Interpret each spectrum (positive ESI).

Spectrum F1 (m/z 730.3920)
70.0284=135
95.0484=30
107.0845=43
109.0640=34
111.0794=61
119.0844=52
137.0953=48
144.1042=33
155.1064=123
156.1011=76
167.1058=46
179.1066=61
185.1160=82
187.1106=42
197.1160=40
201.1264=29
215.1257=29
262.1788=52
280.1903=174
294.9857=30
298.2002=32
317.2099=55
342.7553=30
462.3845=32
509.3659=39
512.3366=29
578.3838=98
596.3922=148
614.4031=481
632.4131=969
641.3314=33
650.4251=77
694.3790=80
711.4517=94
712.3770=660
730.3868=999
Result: Mass differences fit H3PO4 to 632.4131. Small ions: 156.1011 C8H14NO2+, 155.1064 C9H15O2+, 70.0284 C3H4NO+. Candidate ion formulas, none certain: C33H63N3NaO9P2+ (score 0.29, explains 93%). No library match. Retention 474 s.

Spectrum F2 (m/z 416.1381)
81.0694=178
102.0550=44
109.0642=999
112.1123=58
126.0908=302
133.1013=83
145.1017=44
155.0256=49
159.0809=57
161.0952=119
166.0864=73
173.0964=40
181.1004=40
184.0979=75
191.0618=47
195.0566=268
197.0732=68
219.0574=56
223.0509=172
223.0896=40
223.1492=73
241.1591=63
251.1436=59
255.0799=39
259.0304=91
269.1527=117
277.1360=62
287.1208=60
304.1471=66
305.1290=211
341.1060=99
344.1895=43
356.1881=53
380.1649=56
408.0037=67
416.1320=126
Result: Best ion formula, uncertain: C20H28Cl2NO4+. Retention 477 s.
Peak formulas, by exact mass: 341.1060 C18H23Cl2O2+ (C2H5NO2 lost); 305.1290 C18H22ClO2+; 269.1527 C18H21O2+; 223.0509 C12H12ClO2+; 195.0566 C11H12ClO+; 191.0618 C12H12Cl+; 181.1004 C14H13+; 166.0864 C9H12NO2+; 161.0952 C11H13O+; 155.0256 C8H8ClO+; 133.1013 C10H13+; 126.0908 C7H12NO+; 112.1123 C7H14N+; 109.0642 C7H9O+; 102.0550 C4H8NO2+; 81.0694 C6H9+

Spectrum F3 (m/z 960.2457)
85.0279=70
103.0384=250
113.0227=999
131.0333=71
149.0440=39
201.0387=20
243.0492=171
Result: Best ion formula, uncertain: C36H50NO29+. Retention 478 s.
Peak formulas, by exact mass: 243.0492 C10H11O7+; 131.0333 C5H7O4+; 113.0227 C5H5O3+; 103.0384 C4H7O3+; 85.0279 C4H5O2+
Chance of each structure for C36H46O29 [M+NH4]+: 30% COC(=O)CC(OC(=O)CC(OC(=O)CC(O)C(=O)OC(CC(=O)OC(CC(=O)OC)C(=O)OC)C(=O)OC(CC(=O)OC)C(=O)OC)C(=O)OC(CC(=O)OC)C(=O)OC)C(=O)OC; 70% none of these

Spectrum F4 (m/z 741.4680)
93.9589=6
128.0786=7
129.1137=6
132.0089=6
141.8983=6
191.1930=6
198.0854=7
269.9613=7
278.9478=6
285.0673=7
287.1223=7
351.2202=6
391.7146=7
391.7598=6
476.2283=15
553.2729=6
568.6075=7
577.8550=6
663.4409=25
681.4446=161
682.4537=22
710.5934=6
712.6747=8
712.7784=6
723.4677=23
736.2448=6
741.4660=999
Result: Best ion formula, uncertain: C45H66NaO7+. Retention 479 s.
Peak formulas, by exact mass: 741.4660 C45H66NaO7+ (precursor); 681.4446 C43H62NaO5+ (C2H4O2 lost)

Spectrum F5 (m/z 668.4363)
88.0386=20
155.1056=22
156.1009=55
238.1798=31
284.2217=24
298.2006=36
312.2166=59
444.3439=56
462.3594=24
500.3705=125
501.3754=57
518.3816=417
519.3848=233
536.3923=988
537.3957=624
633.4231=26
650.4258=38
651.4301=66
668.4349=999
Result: Best ion formula, uncertain: C36H62NO10+. This scan alone may not settle the call. Retention 479 s.
Peak formulas, by exact mass: 668.4349 C36H62NO10+ (precursor); 537.3957 C28H57O9+; 536.3923 C31H54NO6+; 518.3816 C31H52NO5+; 500.3705 C31H50NO4+; 444.3439 C28H46NO3+; 312.2166 C17H30NO4+; 156.1009 C8H14NO2+

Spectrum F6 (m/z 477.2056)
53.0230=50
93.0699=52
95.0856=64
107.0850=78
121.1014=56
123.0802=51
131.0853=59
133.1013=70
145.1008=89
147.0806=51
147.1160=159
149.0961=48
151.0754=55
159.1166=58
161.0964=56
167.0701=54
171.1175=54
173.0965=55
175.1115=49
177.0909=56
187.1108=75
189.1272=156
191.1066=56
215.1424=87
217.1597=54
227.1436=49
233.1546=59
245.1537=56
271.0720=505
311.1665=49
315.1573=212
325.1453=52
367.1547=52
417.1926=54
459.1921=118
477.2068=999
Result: Small ions: 167.0701 C9H11O3+, 159.1166 C12H15+, 147.1160 C11H15+, 145.1008 C11H13+, 131.0853 C10H11+, 123.0802 C8H11O+, 107.0850 C8H11+, 95.0856 C7H11+, 93.0699 C7H9+. No formula scored well. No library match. Retention 479 s.

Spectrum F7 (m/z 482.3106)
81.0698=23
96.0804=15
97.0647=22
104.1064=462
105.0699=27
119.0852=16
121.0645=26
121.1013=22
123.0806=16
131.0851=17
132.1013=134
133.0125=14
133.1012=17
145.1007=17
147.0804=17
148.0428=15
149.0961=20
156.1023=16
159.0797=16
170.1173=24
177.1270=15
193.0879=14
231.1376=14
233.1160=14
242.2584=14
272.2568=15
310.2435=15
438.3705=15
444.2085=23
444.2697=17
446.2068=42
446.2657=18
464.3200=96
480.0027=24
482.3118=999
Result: Best ion formula, uncertain: C26H44NO7+. Retention 484 s.
Peak formulas, by exact mass: 482.3118 C26H44NO7+ (precursor); 170.1173 C9H16NO2+; 149.0961 C10H13O+; 132.1013 C6H14NO2+; 121.1013 C9H13+; 121.0645 C8H9O+; 105.0699 C8H9+; 104.1064 C5H14NO+; 97.0647 C6H9O+; 81.0698 C6H9+

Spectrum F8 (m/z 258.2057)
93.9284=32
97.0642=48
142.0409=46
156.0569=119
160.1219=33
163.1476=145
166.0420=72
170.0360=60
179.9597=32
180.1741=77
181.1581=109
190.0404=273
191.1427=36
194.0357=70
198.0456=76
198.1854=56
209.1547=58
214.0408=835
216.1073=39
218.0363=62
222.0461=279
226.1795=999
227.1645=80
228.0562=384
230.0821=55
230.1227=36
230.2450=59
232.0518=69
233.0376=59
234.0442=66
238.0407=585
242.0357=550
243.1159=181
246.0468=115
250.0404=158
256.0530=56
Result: The ion is C14H28NO3+. This scan alone may not settle the call. Retention 487 s.

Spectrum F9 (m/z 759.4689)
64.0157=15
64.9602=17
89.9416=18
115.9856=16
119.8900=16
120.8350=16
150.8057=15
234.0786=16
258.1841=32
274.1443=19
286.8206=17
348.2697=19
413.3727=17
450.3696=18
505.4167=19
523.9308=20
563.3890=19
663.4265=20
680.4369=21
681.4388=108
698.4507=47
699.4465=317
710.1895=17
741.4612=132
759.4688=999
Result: Best ion formula, uncertain: C42H65N2O10+. The selected precursor is its M+2 isotope peak. Retention 491 s.

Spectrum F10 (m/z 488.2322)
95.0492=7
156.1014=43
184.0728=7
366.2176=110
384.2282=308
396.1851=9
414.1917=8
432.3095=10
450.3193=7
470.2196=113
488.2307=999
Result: Mass differences fit H2O to 470.2196. Small ions: 156.1014 C8H14NO2+. Candidate ion formulas, none certain: C25H40Cl2NO4+ (score 0.13, explains 89%). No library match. Retention 492 s.

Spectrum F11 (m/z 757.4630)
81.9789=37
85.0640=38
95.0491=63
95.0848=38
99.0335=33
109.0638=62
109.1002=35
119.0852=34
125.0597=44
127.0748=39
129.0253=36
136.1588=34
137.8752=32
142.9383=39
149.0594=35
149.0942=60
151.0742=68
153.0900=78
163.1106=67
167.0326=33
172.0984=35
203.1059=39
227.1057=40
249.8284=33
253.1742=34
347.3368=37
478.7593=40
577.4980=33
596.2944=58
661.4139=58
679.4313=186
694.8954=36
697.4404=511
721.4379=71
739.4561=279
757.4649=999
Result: Mass differences fit 2 H2O to 721.4379, C2H4O2 to 697.4404. Small ions: 163.1106 C11H15O+, 127.0748 C7H11O2+, 119.0852 C9H11+, 109.1002 C8H13+, 95.0848 C7H11+, 95.0491 C6H7O+, 85.0640 C5H9O+. No formula scored well. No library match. Retention 493 s.

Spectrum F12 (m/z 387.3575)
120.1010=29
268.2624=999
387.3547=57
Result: [M]+ of C22H47N2O3; probably CCCCCCCCCCCCCC(=O)NCCC[N+](C)(C)CC(O)CO or a near isomer. Retention 494 s.
Peak formulas, by exact mass: 387.3547 C22H47N2O3+ (precursor); 268.2624 C17H34NO+
Chance of each structure for C22H47N2O3 [M]+: 79% CCCCCCCCCCCCCC(=O)NCCC[N+](C)(C)CC(O)CO; 21% none of these

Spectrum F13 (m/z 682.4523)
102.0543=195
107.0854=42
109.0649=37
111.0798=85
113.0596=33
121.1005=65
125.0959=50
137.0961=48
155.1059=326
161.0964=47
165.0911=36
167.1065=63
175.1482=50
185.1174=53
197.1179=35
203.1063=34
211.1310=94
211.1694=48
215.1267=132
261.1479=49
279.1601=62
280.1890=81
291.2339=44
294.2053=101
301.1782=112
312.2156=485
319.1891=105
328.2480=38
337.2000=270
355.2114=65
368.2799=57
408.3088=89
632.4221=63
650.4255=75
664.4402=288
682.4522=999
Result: Mass differences fit H2O to 664.4402, CH4O to 650.4255. Small ions: 167.1065 C10H15O2+, 155.1059 C9H15O2+, 125.0959 C8H13O+, 121.1005 C9H13+, 113.0596 C6H9O2+, 111.0798 C7H11O+, 109.0649 C7H9O+, 107.0854 C8H11+, 102.0543 C4H8NO2+. No formula scored well. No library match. Retention 494 s.

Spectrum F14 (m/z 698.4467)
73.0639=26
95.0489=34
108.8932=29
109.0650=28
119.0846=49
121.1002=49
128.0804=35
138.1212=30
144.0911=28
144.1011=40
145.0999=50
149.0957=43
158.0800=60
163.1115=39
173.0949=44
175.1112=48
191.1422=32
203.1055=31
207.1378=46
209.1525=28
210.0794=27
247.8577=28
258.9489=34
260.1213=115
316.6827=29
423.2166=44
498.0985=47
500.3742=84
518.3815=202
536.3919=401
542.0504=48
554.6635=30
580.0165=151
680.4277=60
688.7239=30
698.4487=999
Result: Mass differences fit C6H10O5 to 536.3919, C6H12O6 to 518.3815. Small ions: 163.1115 C11H15O+, 158.0800 C7H12NO3+, 149.0957 C10H13O+, 145.0999 C11H13+, 144.1011 C7H14NO2+, 121.1002 C9H13+, 119.0846 C9H11+, 95.0489 C6H7O+. No formula scored well. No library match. Retention 498 s.

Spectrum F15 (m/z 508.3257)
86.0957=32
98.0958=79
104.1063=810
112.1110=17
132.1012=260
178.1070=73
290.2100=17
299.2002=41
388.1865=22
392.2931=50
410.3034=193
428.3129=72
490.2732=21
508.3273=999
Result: [M+H]+ of C28H45NO7; a weak lead is CCC=CCC=CCC=CCC=CCC=CCC(=O)OCC(O)COC(OCC[N+](C)(C)C)C(=O)[O-] or something close to it. This scan alone may not settle the call. Retention 501 s.
Peak formulas, by exact mass: 508.3273 C28H46NO7+ (precursor); 428.3129 C27H42NO3+ (CH4O4 lost); 410.3034 C27H40NO2+ (CH6O5 lost); 392.2931 C27H38NO+; 299.2002 C20H27O2+; 178.1070 C7H16NO4+; 132.1012 C6H14NO2+; 104.1063 C5H14NO+; 98.0958 C6H12N+
Chance of each structure for C28H45NO7 [M+H]+: 65% CCC=CCC=CCC=CCC=CCC=CCC(=O)OCC(O)COC(OCC[N+](C)(C)C)C(=O)[O-]; 35% none of these

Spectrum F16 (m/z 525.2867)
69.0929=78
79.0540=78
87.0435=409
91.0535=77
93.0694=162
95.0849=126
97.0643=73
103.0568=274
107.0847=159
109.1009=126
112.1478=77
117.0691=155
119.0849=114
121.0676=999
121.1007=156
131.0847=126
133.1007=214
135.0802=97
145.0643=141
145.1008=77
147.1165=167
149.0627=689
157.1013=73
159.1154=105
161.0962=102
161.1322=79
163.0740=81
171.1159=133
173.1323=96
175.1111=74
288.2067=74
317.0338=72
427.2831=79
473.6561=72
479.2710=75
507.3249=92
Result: Candidate ion formulas, none certain: C28H45O7S+ (score 0.73, explains 93%). If right, neutral C28H44O7S, [M+H]+. Under C28H45O7S+: main product ions: 427.2831 C27H39O4+, 175.1111 C12H15O+, 173.1323 C13H17+, 171.1159 C13H15+, 163.0740 C10H11O2+, 161.1322 C12H17+, 161.0962 C11H13O+, 159.1154 C12H15+, 157.1013 C12H13+, 149.0627 C6H13O2S+, 147.1165 C11H15+, 145.1008 C11H13+, 145.0643 C10H9O+, 135.0802 C9H11O+, 133.1007 C10H13+, 131.0847 C10H11+, 121.1007 C9H13+, 121.0676 C5H13OS+, 119.0849 C9H11+, 117.0691 C9H9+, 109.1009 C8H13+, 107.0847 C8H11+, 103.0568 C5H11S+, 97.0643 C6H9O+, 95.0849 C7H11+, 93.0694 C7H9+, 91.0535 C7H7+, 87.0435 C4H7O2+, 79.0540 C6H7+. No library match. Retention 501 s.

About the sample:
Source given for the study: environmental samples
Mass spectrometer: LTQ Orbitrap Elite
Run details: method: positive mode DDA LC-MS/MS, LTQ Orbitrap Elite; setting: coastal pier, diel sampling; extract: PPL solid-phase extraction; material: seawater dissolved organic matter
Data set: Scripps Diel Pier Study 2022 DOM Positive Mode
